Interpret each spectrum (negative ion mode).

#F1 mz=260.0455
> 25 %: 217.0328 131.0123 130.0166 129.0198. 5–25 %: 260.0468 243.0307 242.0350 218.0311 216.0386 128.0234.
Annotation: No formula scored well. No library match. tR 15.1 min. Energy setting: 30.

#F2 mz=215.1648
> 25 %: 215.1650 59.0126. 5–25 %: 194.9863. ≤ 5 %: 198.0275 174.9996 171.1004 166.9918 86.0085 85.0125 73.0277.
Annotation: [M-H]- of C12H24O3; probably 3-hydroxylauric acid, CCCCCCCCCC(O)CC(=O)O or a near isomer. tR 15.1 min. Energy setting: 30.
Ranked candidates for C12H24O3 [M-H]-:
3-hydroxylauric acid, CCCCCCCCCC(O)CC(=O)O, p=0.73
other, p=0.27
Peak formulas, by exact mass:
215.1650 C12H23O3- (precursor)
59.0126 C2H3O2-

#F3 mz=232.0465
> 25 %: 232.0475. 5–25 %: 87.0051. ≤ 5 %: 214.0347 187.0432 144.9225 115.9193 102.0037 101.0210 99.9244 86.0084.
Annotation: Precursor loses H2O to 214.0347. No formula scored well. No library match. tR 15.1 min. Energy setting: 30.

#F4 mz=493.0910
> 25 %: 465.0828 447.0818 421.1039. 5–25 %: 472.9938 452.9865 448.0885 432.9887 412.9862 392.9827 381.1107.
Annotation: Precursor loses CH2O2 to 447.0818. No formula scored well. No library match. tR 15.2 min. Energy setting: 30.

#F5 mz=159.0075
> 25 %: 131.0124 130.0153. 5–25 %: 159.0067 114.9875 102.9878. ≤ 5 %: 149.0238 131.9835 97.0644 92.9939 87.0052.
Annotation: Likely formula C9H4O3 ([M-H]-, ion C9H3O3-). tR 15.2 min. Energy setting: 30.

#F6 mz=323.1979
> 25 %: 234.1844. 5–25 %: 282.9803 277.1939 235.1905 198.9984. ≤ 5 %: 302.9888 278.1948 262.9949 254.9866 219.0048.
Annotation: Ion formula probably C17H27N2O4-. tR 15.2 min. Energy setting: 30.
Peak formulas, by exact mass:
234.1844 C15H24NO- (C2H3NO3 lost)

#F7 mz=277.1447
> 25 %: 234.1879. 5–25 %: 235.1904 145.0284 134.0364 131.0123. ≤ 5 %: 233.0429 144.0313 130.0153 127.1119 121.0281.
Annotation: Likely formula C16H22O4 ([M-H]-, ion C16H21O4-). Much of the strong signal is not assigned to this ion. tR 15.3 min. Energy setting: 30.

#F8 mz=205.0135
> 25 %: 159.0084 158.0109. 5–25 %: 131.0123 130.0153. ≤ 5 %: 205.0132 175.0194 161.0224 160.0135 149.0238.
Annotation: Ion formula probably C10H5O5-. Another ion of the same compound would help confirm this. tR 15.3 min. Energy setting: 30.

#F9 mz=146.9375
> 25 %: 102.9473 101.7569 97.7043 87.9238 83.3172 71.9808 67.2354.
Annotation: Likely inorganic or metal-containing ion. A better scan would help confirm this. tR 15.3 min. Energy setting: 30.

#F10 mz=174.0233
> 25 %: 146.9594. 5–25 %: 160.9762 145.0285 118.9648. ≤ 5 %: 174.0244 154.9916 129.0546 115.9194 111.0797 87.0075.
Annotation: Likely inorganic or metal-containing ion. tR 15.3 min. Energy setting: 30.

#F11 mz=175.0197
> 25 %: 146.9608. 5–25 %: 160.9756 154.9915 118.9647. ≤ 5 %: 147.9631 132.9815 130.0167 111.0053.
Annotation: Likely inorganic or metal-containing ion. tR 15.4 min. Energy setting: 30.

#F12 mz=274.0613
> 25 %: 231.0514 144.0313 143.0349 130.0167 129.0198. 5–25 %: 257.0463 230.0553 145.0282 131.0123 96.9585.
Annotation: No formula scored well. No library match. tR 15.4 min. Energy setting: 30.

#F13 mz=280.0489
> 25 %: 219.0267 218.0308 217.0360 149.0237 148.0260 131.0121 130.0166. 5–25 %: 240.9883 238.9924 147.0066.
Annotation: Candidate ion formulas, none certain: C11H11N3O4P- 0.15. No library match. tR 15.4 min. Energy setting: 30.

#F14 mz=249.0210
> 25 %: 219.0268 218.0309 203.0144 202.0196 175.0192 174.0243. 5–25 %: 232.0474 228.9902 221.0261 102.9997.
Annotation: Precursor loses CH2O2 to 203.0144, C2H2O3 to 175.0192. No formula scored well. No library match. tR 15.5 min. Energy setting: 30.

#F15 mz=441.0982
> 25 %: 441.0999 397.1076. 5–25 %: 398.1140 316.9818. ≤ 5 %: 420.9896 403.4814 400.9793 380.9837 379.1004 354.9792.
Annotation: No formula scored well. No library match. tR 15.5 min. Energy setting: 30.

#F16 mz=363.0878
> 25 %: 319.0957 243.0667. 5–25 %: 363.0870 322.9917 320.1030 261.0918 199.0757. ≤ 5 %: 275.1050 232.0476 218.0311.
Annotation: Ion formula probably C21H15O6-. tR 15.6 min. Energy setting: 30.
Peak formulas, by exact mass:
363.0870 C21H15O6- (precursor)
319.0957 C20H15O4- (CO2 lost)
199.0757 C13H11O2-

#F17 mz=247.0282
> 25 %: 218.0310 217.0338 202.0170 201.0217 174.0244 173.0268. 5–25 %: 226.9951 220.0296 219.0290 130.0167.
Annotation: Precursor loses CH2O2 to 201.0217, C2H2O3 to 173.0268. No formula scored well. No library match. tR 15.6 min. Energy setting: 30.

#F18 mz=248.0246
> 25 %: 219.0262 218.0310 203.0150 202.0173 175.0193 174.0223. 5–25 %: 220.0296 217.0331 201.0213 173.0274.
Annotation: Precursor loses CH2O2 to 202.0173, C2H2O3 to 174.0223. No formula scored well. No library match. tR 15.7 min. Energy setting: 30.

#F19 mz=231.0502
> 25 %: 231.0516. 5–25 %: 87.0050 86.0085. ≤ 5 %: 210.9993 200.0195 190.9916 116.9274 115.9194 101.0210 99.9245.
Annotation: No formula scored well. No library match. tR 15.7 min. Energy setting: 30.

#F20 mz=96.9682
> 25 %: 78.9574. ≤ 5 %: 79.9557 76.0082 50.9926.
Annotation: Likely inorganic or metal-containing ion. tR 15.7 min. Energy setting: 30.

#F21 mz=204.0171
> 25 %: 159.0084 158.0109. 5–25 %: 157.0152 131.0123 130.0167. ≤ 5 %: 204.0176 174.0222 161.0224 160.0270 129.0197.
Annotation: Precursor loses CH2O2 to 158.0109, C2H2O3 to 130.0167. Candidate ion formulas, none certain: C5H7N3O4P- 0.20. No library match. tR 15.8 min. Energy setting: 30.

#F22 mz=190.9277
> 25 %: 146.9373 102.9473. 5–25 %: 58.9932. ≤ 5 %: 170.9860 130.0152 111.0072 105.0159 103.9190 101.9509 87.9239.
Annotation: Likely inorganic or metal-containing ion. tR 15.8 min. Energy setting: 30.

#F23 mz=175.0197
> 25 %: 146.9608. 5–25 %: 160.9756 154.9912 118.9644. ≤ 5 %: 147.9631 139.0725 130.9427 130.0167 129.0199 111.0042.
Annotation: Likely inorganic or metal-containing ion. tR 15.9 min. Energy setting: 30.

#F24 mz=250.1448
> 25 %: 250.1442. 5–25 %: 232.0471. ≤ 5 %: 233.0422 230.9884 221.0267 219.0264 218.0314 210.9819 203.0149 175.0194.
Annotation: Ion formula probably C14H20NO3-. This spectrum alone may not be enough to confirm it. tR 15.9 min. Energy setting: 30.

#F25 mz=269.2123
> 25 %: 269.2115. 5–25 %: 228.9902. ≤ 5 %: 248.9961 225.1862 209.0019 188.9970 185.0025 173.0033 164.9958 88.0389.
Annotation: Ion formula probably C16H29O3-. A better scan would help confirm this. tR 16.0 min. Energy setting: 30.

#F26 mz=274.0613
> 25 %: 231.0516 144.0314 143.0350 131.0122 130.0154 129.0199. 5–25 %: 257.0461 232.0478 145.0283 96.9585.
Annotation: Precursor loses C2H2O to 232.0478. No formula scored well. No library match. tR 16.0 min. Energy setting: 30.

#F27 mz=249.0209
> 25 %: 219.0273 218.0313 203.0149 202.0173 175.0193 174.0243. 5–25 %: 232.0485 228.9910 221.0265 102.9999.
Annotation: Precursor loses CH2O2 to 203.0149, C2H2O3 to 175.0193. No formula scored well. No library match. tR 16.0 min. Energy setting: 30.

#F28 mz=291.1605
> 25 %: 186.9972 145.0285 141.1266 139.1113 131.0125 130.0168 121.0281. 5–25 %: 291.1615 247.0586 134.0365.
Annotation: Tentatively monoisononyl phthalate, CC(C)CCCCCCOC(=O)c1ccccc1C(=O)O or a related isomer (C17H24O4, [M-H]-). Class: Benzene and substituted derivatives. tR 16.0 min. Energy setting: 30.
Ranked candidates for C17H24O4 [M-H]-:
monoisononyl phthalate, CC(C)CCCCCCOC(=O)c1ccccc1C(=O)O, p=0.23
2-nonoxycarbonylbenzoic acid, CCCCCCCCCOC(=O)c1ccccc1C(=O)O, p=0.17
other, p=0.60
Peak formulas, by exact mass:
145.0285 C9H5O2-
141.1266 C9H17O-
139.1113 C9H15O-
134.0365 C8H6O2-•
121.0281 C7H5O2-

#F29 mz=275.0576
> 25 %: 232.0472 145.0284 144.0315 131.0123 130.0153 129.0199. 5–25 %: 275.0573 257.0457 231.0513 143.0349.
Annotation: Reads as nickel adduct ion (NiC12H15N3O-). tR 16.1 min. Energy setting: 30.

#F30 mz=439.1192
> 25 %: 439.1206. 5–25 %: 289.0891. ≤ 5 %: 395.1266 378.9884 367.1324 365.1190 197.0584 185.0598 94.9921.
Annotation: Precursor loses CO2 to 395.1266. No formula scored well. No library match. tR 16.1 min. Energy setting: 30.

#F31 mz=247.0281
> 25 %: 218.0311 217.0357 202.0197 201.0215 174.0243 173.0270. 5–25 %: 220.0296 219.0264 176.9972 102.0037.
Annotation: Precursor loses CH2O2 to 201.0215, C2H2O3 to 173.0270. No formula scored well. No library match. tR 16.2 min. Energy setting: 30.

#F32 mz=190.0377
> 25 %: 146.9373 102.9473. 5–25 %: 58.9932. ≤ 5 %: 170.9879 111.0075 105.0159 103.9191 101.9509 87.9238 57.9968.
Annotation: Likely inorganic or metal-containing ion. tR 16.2 min. Energy setting: 30.

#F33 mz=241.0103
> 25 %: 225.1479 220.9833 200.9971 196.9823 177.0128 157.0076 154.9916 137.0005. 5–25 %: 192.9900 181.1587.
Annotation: Ion formula probably C6H4F7O2-. tR 16.2 min. Energy setting: 30.

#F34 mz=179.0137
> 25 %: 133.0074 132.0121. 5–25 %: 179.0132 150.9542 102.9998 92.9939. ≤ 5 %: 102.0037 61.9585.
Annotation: Precursor loses CH2O2 to 133.0074. Candidate ion formulas, none certain: C4H7N2O4S- 0.66. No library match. tR 16.2 min. Energy setting: 30.

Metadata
Source: Homo sapiens
Acquired on: Agilent 6545 QTOF
Strain: MDA-MB-231
Extract: 80% methanol
Material: breast cancer cells
Genotype: control (empty vector)
Sample: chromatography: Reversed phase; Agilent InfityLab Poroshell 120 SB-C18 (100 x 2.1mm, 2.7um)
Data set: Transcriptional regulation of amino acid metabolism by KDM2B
